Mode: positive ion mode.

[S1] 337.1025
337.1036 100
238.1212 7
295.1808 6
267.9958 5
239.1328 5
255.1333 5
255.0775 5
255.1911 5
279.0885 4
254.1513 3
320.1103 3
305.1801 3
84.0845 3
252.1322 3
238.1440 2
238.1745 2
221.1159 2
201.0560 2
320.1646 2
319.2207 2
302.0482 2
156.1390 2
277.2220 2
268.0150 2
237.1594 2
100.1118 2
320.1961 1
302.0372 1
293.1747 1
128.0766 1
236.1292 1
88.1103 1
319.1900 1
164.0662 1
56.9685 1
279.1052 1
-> By mass alone: 100.1118 C6H14N+. No formula scored well. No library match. Elutes at 0.5 min.

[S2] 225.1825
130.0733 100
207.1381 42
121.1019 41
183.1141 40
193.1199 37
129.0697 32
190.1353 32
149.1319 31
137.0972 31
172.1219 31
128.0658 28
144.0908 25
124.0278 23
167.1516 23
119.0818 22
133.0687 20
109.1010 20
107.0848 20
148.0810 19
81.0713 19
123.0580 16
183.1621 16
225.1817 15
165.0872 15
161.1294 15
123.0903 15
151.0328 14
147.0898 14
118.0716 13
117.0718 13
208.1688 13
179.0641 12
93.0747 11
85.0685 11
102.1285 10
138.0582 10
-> Ion formula probably C12H26NaO2+. Elutes at 0.5 min.

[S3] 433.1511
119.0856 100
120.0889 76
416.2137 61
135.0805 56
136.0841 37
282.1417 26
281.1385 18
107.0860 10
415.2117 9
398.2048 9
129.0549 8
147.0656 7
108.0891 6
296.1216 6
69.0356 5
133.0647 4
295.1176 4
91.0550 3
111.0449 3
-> By mass alone: 129.0549 C6H9O3+, 119.0856 C9H11+, 107.0860 C8H11+. No formula scored well. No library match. Elutes at 0.6 min.

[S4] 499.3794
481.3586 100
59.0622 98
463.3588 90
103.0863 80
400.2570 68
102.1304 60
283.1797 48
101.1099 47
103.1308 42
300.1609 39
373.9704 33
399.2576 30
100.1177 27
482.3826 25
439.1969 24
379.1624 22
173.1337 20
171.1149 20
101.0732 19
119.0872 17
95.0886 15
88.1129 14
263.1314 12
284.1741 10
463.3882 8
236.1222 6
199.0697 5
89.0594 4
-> Precursor loses 2 H2O to 463.3588. By mass alone: 103.0863 C4H11N2O+, 88.1129 C5H14N+. No formula scored well. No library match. Elutes at 1.1 min.

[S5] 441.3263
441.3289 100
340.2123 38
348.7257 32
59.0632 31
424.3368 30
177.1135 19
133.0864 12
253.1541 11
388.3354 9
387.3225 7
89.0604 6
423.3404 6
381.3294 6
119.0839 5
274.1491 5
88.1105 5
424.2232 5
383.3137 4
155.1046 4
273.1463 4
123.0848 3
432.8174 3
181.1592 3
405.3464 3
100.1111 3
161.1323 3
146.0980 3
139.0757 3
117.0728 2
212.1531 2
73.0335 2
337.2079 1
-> By mass alone: 161.1323 C12H17+, 133.0864 C6H13O3+, 89.0604 C4H9O2+. Commonly read as 133.0864 (polyethylene glycol unit), 89.0604 (polyethylene glycol unit), though other structures fit. No formula scored well. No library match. Elutes at 1.3 min.

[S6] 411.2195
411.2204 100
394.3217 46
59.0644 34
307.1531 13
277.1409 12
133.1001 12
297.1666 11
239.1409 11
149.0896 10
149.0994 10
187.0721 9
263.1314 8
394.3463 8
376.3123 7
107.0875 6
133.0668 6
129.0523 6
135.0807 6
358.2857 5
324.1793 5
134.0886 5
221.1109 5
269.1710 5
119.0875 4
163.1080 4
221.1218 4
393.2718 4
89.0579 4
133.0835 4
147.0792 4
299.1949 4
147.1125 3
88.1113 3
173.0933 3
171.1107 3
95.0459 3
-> By mass alone: 163.1080 C6H15N2O3+, 147.1125 C6H15N2O2+, 88.1113 C5H14N+. No formula scored well. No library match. Elutes at 1.5 min.

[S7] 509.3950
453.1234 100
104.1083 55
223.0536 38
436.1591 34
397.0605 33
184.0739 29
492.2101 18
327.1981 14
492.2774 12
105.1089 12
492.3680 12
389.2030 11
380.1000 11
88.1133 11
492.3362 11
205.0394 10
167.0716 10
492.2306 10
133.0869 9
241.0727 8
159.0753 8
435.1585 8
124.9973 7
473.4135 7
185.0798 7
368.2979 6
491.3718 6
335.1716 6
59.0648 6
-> Precursor loses NH3 to 492.3680. By mass alone: 133.0869 C6H13O3+. No formula scored well. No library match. Elutes at 2.0 min.

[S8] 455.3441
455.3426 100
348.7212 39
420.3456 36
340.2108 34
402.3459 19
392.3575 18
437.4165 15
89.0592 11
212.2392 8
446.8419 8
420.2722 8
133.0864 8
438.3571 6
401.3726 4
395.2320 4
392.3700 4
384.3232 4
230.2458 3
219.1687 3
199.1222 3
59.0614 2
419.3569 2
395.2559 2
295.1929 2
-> By mass alone: 133.0864 C6H13O3+, 89.0592 C4H9O2+. Commonly read as 133.0864 (polyethylene glycol unit), 89.0592 (polyethylene glycol unit), though other structures fit. No formula scored well. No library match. Elutes at 2.1 min.

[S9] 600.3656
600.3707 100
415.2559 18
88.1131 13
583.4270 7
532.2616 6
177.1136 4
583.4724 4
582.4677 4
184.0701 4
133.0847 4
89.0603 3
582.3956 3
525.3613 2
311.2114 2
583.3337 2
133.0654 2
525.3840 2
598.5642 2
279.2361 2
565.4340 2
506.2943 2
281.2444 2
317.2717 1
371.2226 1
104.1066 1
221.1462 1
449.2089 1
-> By mass alone: 104.1066 C5H14NO+, 89.0603 C4H9O2+, 88.1131 C5H14N+. Commonly read as 89.0603 (polyethylene glycol unit), though other structures fit. No formula scored well. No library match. Elutes at 2.4 min.

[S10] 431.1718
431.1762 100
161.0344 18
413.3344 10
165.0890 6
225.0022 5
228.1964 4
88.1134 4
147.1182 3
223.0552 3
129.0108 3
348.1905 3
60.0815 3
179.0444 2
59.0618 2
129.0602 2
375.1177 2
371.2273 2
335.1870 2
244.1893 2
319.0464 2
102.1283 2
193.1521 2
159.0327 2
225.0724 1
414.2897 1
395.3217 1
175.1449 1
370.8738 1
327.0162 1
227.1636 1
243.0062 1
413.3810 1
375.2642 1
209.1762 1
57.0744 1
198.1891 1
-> By mass alone: 102.1283 C6H16N+, 60.0815 C3H10N+. No formula scored well. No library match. Elutes at 3.3 min.

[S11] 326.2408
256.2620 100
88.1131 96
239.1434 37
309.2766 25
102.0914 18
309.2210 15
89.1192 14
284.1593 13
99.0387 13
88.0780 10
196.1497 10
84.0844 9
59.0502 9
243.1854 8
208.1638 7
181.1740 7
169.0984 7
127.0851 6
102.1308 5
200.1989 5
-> By mass alone: 88.1131 C5H14N+, 59.0502 C3H7O+. No formula scored well. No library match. Elutes at 4.0 min.

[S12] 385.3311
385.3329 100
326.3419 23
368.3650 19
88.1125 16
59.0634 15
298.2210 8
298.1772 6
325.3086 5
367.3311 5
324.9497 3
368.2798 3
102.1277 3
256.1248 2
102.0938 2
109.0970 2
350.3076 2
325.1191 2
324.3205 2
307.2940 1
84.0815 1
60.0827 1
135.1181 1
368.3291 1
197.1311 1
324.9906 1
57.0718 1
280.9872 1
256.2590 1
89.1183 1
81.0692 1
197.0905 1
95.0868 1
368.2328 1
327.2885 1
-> By mass alone: 102.1277 C6H16N+, 88.1125 C5H14N+, 84.0815 C5H10N+. No formula scored well. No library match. Elutes at 4.1 min.

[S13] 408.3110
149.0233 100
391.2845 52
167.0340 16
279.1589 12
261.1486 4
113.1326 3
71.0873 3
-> C24H42NO4+; most likely C24H38O4 as [M+NH4]+. No structure assigned. Likely class: Benzene and substituted derivatives. Elutes at 4.1 min.
Possible structures for C24H38O4 [M+NH4]+ (probability): Bis(2-ethylhexyl) terephthalate, CCCCC(CC)COC(=O)c1ccc(C(=O)OCC(CC)CCCC)cc1, p=0.30 | bis(2-ethylhexyl) benzene-1,3-dicarboxylate, CCCCC(CC)COC(=O)c1cccc(C(=O)OCC(CC)CCCC)c1, p=0.09 | dioctyl benzene-1,4-dicarboxylate, CCCCCCCCOC(=O)c1ccc(C(=O)OCCCCCCCC)cc1, p=0.06 | bis(6-methylheptyl) benzene-1,3-dicarboxylate, CC(C)CCCCCOC(=O)c1cccc(C(=O)OCCCCCC(C)C)c1, p=0.04 | dioctyl benzene-1,3-dicarboxylate, CCCCCCCCOC(=O)c1cccc(C(=O)OCCCCCCCC)c1, p=0.04 | none of these, p=0.47
Peak assignments: 391.2845 C24H39O4+ | 279.1589 C16H23O4+ | 167.0340 C8H7O4+ | 149.0233 C8H5O3+

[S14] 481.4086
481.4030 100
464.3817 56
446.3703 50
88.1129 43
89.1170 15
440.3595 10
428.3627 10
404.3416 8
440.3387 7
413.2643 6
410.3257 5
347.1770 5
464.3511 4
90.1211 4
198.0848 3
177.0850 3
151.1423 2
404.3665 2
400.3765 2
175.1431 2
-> Precursor loses NH3 to 464.3817. By mass alone: 88.1129 C5H14N+. No formula scored well. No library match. Elutes at 4.9 min.

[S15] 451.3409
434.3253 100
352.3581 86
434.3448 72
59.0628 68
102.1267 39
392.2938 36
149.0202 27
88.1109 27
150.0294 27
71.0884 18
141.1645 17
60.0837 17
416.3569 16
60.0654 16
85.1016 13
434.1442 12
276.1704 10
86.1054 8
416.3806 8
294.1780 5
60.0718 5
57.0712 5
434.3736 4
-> By mass alone: 150.0294 C6H4N3O2+, 141.1645 C10H21+, 85.1016 C6H13+. No formula scored well. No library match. Elutes at 5.0 min.

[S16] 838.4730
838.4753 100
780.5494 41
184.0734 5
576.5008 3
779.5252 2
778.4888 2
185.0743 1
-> Ion formula probably C48H69KN3O7+. This ion alone may not settle the call. Elutes at 5.3 min.

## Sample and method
Organism or sample type: Homo sapiens
Study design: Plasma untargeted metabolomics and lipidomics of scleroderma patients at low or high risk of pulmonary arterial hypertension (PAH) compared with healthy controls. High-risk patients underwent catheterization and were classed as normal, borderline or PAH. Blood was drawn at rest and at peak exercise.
Material: plasma
Treatment: peak exercise
Method: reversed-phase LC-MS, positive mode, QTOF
Clinical group: healthy control
Study: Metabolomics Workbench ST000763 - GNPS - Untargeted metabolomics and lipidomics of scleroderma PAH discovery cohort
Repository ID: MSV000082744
